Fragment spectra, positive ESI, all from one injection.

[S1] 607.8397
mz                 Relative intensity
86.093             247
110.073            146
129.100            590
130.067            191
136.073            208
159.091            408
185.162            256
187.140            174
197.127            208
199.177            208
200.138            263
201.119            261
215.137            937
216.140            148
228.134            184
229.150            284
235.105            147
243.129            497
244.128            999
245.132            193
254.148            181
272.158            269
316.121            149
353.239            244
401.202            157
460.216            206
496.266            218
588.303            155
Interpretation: No confident formula. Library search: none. Observed at 4.3 min.

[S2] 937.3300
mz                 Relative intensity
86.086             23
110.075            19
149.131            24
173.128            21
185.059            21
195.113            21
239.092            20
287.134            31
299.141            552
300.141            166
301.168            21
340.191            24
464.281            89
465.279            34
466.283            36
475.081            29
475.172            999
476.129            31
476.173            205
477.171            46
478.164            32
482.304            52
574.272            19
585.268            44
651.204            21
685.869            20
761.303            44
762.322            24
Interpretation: [M+H]+ of C45H52N4O18; a weak lead is Bilirubin diglucuronide, C=CC1=C(C)C(=Cc2[nH]c(Cc3[nH]c(C=C4NC(=O)C(C)=C4C=C)c(C)c3CCC(=O)OC3OC(C(=O)O)C(O)C(O)C3O)c(CCC(=O)OC3OC(C(=O)O)C(O)C(O)C3O)c2C)NC1=O or something close to it. Class: Tetrapyrroles and derivatives. Observed at 5.0 min.
Chance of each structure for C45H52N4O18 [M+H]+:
  Bilirubin diglucuronide, C=CC1=C(C)C(=Cc2[nH]c(Cc3[nH]c(C=C4NC(=O)C(C)=C4C=C)c(C)c3CCC(=O)OC3OC(C(=O)O)C(O)C(O)C3O)c(CCC(=O)OC3OC(C(=O)O)C(O)C(O)C3O)c2C)NC1=O, p=30%
  C=CC1=C(C)C(OC(=O)C2OC(O)C(O)C(O)C2O)=NC1=Cc1[nH]c(Cc2[nH]c(C=C3N=C(OC(=O)C4OC(O)C(O)C(O)C4O)C(C=C)=C3C)c(C)c2CCC(=O)O)c(CCC(=O)O)c1C, p=4%
  other, p=66%

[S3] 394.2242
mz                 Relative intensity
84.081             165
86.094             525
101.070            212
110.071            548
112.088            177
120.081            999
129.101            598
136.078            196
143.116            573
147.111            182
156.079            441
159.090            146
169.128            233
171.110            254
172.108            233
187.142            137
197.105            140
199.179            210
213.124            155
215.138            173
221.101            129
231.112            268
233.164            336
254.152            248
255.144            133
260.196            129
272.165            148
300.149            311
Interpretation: Low-mass fragments fit 120.081 C8H10N+, 101.070 C4H9N2O+, 84.081 C5H10N+. Commonly read as 120.081 (phenylalanine immonium), 84.081 (lysine or pipecolate immonium), though other structures fit. Ranked ion formulas (unconfirmed): C22H28N5O2+ (score 0.10, explains 85%). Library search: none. Observed at 4.3 min.

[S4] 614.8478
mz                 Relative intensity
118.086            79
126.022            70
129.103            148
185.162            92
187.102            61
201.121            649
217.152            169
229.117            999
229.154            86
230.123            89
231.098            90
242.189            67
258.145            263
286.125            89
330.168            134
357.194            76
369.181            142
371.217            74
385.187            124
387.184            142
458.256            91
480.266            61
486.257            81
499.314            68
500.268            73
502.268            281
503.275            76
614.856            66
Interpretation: Low-mass fragments fit 129.103 C6H13N2O+, 118.086 C5H12NO2+. No confident formula. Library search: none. Observed at 4.3 min.

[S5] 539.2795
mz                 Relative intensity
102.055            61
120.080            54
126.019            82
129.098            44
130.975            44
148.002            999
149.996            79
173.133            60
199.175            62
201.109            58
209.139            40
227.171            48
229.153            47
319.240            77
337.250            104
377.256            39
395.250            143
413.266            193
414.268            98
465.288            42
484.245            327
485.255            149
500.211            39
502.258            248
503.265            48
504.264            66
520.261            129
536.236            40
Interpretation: [M+Na]+ of C26H45NO7S; a weak lead is Taurocholic acid, CC(CCC(=O)NCCS(=O)(=O)O)C1CCC2C3C(O)CC4CC(O)CCC4(C)C3CC(O)C12C or something close to it. What was isolated is the M+1 isotope of that ion. Observed at 4.6 min.

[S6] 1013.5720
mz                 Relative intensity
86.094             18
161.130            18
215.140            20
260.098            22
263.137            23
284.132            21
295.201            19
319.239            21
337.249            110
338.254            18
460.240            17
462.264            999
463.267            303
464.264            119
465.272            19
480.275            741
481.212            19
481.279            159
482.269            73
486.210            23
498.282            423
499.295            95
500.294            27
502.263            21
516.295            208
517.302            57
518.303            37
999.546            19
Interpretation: Ion formula probably C52H89N2O13S2+. This ion alone may not settle the call. Observed at 4.6 min.

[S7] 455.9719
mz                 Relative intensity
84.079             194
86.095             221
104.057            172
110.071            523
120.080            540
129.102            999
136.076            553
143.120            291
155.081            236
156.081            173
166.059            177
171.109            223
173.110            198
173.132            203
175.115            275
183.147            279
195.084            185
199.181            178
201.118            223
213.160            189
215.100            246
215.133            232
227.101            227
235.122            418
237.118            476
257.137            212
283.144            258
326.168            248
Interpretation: Low-mass fragments fit 156.081 C11H10N+, 120.080 C8H10N+, 86.095 C5H12N+. Commonly read as 120.080 (phenylalanine immonium), 86.095 (leucine or isoleucine immonium), though other structures fit. No confident formula. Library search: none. Observed at 4.3 min.

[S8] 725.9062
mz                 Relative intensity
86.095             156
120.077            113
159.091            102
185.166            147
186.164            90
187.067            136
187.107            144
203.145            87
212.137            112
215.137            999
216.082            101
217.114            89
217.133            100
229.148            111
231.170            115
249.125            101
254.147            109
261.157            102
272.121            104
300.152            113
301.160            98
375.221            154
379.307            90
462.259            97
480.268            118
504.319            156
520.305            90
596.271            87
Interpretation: No confident formula. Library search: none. Observed at 4.8 min.

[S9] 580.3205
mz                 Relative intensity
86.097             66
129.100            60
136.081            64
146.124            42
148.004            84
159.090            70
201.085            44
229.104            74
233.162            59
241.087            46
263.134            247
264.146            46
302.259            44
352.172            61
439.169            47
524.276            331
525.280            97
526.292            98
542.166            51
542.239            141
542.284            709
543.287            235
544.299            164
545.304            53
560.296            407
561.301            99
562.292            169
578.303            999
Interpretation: Mass differences fit 2 H2O to 544.299. Low-mass fragments fit 86.097 C5H12N+. No confident formula. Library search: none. Observed at 4.8 min.

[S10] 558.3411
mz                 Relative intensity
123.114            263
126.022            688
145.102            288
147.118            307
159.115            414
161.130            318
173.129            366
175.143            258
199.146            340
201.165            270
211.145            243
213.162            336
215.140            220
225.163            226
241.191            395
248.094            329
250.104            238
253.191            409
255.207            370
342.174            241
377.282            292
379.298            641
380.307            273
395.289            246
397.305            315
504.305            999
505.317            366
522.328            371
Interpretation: No confident formula. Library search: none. Observed at 4.8 min.

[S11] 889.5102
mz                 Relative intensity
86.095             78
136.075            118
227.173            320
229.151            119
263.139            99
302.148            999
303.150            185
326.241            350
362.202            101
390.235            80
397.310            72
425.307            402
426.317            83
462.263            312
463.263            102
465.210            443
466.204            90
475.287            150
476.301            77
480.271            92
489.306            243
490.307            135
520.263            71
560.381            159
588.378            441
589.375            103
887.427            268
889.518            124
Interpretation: [M+H]+ of C47H68N8O9; a weak lead is CC(C)CC(N)C(=O)NC(CC(C)C)C(=O)NC(C(=O)NC(C(=O)NC(Cc1ccc(O)cc1)C(=O)N1CCCC1C(=O)NC(Cc1c[nH]c2ccccc12)C(=O)O)C(C)C)C(C)C or something close to it. Class: Polypeptides. Observed at 4.7 min.
Chance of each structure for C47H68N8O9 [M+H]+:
  CC(C)CC(N)C(=O)NC(CC(C)C)C(=O)NC(C(=O)NC(C(=O)NC(Cc1ccc(O)cc1)C(=O)N1CCCC1C(=O)NC(Cc1c[nH]c2ccccc12)C(=O)O)C(C)C)C(C)C, p=62%
  other, p=38%

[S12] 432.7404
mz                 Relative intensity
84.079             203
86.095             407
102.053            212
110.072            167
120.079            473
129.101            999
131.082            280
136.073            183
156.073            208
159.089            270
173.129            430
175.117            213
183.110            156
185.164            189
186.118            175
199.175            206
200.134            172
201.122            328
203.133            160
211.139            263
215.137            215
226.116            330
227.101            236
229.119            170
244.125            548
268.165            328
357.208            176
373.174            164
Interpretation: Low-mass fragments fit 102.053 C4H8NO2+, 86.095 C5H12N+. Commonly read as 86.095 (leucine or isoleucine immonium), though other structures fit. No confident formula. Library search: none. Observed at 4.3 min.

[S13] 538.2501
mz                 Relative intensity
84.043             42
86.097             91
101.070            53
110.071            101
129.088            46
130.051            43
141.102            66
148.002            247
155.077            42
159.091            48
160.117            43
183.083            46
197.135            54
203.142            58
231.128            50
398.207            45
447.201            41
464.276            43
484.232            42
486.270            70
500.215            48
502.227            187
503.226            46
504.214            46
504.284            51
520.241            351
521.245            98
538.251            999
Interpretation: Mass differences fit H2O to 520.241, 2 H2O to 502.227. Low-mass fragments fit 101.070 C4H9N2O+, 86.097 C5H12N+. Commonly read as 86.097 (leucine or isoleucine immonium), though other structures fit. Ranked ion formulas (unconfirmed): C30H37FN3O3S+ (score 0.12, explains 92%). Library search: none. Observed at 5.0 min.

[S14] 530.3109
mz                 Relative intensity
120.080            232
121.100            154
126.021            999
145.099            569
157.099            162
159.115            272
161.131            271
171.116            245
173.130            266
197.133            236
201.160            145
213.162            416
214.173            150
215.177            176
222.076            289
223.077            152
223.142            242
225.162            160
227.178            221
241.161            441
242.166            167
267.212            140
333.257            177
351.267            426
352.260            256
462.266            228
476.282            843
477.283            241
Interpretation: Mass differences fit 3 H2O to 476.282. Assigned ions: 476.282 C27H42NO4S+, 241.161 C14H25OS+, 126.021 C2H8NO3S+. C27H48NO7S+; most likely C27H47NO7S as [M+H]+. No structure assigned. Class: Steroids and steroid derivatives. Observed at 4.8 min.
Chance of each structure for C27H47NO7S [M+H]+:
  CC(CCC(=O)N(C)CCS(=O)(=O)O)C1CCC2C3C(O)CC4CC(O)CCC4(C)C3CC(O)C12C, p=9%
  CCC12C(O)CC3C(C(O)CC4CC(O)CCC43C)C1CCC2C(C)CCC(=O)NCCS(=O)(=O)O, p=6%
  COS(=O)(=O)CCNC(=O)CCC(C)C1CCC2C3C(O)CC4CC(O)CCC4(C)C3CC(O)C12C, p=5%
  CC(CCC(=O)NCC(C)S(=O)(=O)O)C1CCC2C3C(O)CC4CC(O)CCC4(C)C3CC(O)C12C, p=5%
  CC(CCCC(=O)NCCS(=O)(=O)O)C1CCC2C3C(O)CC4CC(O)CCC4(C)C3CC(O)C12C (in silico), p=4%
  other, p=71%

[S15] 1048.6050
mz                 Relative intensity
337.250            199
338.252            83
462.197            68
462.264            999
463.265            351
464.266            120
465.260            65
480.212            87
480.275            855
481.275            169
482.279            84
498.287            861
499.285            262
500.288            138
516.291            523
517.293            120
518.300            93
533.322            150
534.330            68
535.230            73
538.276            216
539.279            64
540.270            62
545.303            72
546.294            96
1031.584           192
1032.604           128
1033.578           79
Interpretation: Mass differences fit NH3 to 1031.584. Ion formula probably C52H94N3O14S2+. This ion alone may not settle the call. Observed at 4.4 min.

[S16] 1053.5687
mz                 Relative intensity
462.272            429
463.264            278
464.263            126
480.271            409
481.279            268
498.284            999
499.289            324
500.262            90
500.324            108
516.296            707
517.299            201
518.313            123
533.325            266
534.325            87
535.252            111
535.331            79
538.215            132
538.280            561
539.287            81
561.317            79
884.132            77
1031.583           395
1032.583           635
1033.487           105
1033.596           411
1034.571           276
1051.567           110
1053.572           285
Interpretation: The ion is C52H90N2NaO14S2+. Observed at 4.6 min.

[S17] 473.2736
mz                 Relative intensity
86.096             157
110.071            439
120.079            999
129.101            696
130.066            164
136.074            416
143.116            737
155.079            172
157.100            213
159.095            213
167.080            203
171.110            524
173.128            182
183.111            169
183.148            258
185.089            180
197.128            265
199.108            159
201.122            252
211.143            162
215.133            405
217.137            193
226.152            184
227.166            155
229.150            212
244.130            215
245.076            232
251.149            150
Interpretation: Low-mass fragments fit 130.066 C9H8N+, 86.096 C5H12N+. Commonly read as 130.066 (indole methylene), 86.096 (leucine or isoleucine immonium), though other structures fit. No confident formula. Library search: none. Observed at 4.3 min.

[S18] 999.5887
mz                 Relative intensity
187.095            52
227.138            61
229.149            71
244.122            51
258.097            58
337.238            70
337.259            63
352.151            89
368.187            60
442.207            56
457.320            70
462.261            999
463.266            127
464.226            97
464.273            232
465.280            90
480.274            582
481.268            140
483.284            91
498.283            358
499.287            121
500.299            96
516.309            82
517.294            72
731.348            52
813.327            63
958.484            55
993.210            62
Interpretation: Ion formula probably C52H80N8NaO10+. This ion alone may not settle the call. Observed at 4.4 min.

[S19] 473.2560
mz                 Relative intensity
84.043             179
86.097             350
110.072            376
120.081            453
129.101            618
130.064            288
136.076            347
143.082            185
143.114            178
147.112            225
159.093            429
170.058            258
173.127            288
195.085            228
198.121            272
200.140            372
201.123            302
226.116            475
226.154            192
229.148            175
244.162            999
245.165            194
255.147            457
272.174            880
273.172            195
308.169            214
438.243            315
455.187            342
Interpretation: Low-mass fragments fit 147.112 C6H15N2O2+, 120.081 C8H10N+, 86.097 C5H12N+. Commonly read as 120.081 (phenylalanine immonium), 86.097 (leucine or isoleucine immonium), though other structures fit. No confident formula. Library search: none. Observed at 4.3 min.

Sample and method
Organism: Mus musculus
Mass spectrometer: maXis
Preparation in this study: Frozen tissue extracted with methanol-water (7:3), sulfadimethoxine internal standard; reverse phase C18 LC, ESI positive, maXis Impact HD QTOF.
Sample: method: C18 reverse phase, ESI positive, maXis Impact HD; health: healthy; material: duodenum; treatment: vehicle gavage; background: antibiotic treated (ampicillin, vancomycin, neomycin, metronidazole); extract: methanol-water (7:3)
Study: Antibiotic Mice All Tissue
